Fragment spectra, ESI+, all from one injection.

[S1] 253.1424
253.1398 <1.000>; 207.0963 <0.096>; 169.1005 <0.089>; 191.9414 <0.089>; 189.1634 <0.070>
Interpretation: Ion formula probably C12H22NaO4+. A better scan would help confirm this. RT 3.1 min.

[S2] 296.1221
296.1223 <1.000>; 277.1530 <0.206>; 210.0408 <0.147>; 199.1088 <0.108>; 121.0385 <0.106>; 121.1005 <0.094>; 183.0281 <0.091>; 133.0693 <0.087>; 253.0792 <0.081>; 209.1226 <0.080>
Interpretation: Ion formula C17H18N3S+; adduct and structure open. RT 3.3 min.

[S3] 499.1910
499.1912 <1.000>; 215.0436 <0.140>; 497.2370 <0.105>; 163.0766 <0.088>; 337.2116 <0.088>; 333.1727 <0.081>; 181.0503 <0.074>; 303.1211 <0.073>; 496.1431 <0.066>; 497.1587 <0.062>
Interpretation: Ion formula probably C25H32NaO9+. This ion alone may not settle the call. RT 3.4 min.

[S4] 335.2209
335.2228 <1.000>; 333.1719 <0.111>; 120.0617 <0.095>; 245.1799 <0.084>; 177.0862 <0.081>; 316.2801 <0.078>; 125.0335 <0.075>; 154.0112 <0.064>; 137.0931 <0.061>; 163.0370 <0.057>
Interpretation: Ion formula probably C20H31O4+. A better scan would help confirm this. RT 4.9 min.

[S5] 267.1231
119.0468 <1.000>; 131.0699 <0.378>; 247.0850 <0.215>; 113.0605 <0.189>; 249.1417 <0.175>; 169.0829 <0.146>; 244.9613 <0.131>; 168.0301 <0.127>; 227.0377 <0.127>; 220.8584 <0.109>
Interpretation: Ion formula C14H19O5+; adduct and structure open. A better scan would help confirm this. Some main peaks are unassigned, so the spectrum may be mixed. RT 5.1 min.

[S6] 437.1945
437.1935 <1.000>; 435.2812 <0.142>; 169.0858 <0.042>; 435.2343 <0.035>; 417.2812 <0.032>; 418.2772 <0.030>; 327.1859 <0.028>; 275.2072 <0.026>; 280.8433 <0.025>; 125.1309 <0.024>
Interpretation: Ion formula probably C24H30NaO6+. This ion alone may not settle the call. RT 5.2 min.

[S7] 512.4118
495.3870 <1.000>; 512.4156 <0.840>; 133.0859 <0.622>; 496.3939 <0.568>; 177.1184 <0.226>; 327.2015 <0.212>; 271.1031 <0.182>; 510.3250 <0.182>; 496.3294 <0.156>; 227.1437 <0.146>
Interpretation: Ion formula C26H58NO8+; adduct and structure open. A better scan would help confirm this. RT 6.6 min.

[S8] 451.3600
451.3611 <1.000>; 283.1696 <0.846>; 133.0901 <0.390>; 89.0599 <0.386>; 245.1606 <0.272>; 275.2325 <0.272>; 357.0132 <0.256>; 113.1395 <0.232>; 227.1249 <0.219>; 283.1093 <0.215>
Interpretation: Ion formula probably C24H51O7+. Some main peaks are unassigned, so the spectrum may be mixed. RT 6.6 min.

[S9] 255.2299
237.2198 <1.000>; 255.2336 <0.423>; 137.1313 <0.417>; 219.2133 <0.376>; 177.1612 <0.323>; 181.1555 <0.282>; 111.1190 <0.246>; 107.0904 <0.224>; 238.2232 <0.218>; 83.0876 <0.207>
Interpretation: Ion formula probably C16H31O2+. Some main peaks are unassigned, so the spectrum may be mixed. RT 7.1 min.

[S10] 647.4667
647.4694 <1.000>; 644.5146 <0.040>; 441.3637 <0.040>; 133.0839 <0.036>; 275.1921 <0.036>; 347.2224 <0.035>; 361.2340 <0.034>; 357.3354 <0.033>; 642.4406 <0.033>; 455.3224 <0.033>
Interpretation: Ion formula probably C33H68NaO10+. This ion alone may not settle the call. RT 7.5 min.

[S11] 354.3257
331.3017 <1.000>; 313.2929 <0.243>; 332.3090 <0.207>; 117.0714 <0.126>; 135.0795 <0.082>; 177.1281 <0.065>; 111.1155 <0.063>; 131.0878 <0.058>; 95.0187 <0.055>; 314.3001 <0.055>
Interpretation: Low-mass fragments fit 111.1155 C8H15+. Formula: undetermined. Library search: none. RT 7.9 min.

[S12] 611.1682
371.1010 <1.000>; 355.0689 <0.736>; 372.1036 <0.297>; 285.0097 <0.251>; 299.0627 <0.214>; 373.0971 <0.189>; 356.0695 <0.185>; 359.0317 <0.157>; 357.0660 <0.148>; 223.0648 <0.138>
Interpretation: Reads as siloxane background ion. RT 8.0 min.

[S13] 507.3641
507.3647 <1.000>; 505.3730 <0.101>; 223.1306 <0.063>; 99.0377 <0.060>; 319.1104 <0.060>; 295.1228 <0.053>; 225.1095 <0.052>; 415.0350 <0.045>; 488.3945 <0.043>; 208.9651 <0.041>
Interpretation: Formula: undetermined. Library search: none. RT 8.1 min.

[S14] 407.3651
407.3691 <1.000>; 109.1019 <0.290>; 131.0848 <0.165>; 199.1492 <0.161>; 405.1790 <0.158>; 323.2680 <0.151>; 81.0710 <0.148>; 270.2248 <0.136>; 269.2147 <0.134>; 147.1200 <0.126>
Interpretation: Ion formula probably C30H47+. A better scan would help confirm this. RT 8.5 min.

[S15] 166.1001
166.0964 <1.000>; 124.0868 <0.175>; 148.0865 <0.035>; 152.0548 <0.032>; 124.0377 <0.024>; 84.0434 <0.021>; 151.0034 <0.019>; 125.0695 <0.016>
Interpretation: C8H12N3O+; most likely C8H11N3O as [M+H]+. No structure assigned. RT 8.5 min.
Assigned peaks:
- 166.0964 C8H12N3O+ (precursor)
- 148.0865 C8H10N3+ loss of H2O
- 124.0868 C6H10N3+ loss of C2H2O
- 84.0434 C4H6NO+ loss of C4H6N2
Structure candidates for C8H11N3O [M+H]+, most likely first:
- CC(=O)Nc1ccc(C)c(N)n1 (in silico) 8%
- N-(2,4-diaminophenyl)acetamide, CC(=O)Nc1ccc(N)cc1N 8%
- CC(=O)Nc1nc(N)ccc1C (in silico) 4%
- CC(=O)Nc1cc(C)cc(N)n1 (in silico) 4%
- other 76%

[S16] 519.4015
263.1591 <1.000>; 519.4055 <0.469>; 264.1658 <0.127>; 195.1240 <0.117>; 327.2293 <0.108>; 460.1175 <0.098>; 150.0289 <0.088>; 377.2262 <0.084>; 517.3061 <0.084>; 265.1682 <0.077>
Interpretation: Ion formula C30H56NaO5+; adduct and structure open. A better scan would help confirm this. Some main peaks are unassigned, so the spectrum may be mixed. RT 9.0 min.

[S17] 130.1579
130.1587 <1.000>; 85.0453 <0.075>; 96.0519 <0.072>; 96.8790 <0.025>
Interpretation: Ion formula probably C8H20N+. A better scan would help confirm this. RT 9.4 min.

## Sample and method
Source: Homo sapiens
Mass spectrometer: maXis
Study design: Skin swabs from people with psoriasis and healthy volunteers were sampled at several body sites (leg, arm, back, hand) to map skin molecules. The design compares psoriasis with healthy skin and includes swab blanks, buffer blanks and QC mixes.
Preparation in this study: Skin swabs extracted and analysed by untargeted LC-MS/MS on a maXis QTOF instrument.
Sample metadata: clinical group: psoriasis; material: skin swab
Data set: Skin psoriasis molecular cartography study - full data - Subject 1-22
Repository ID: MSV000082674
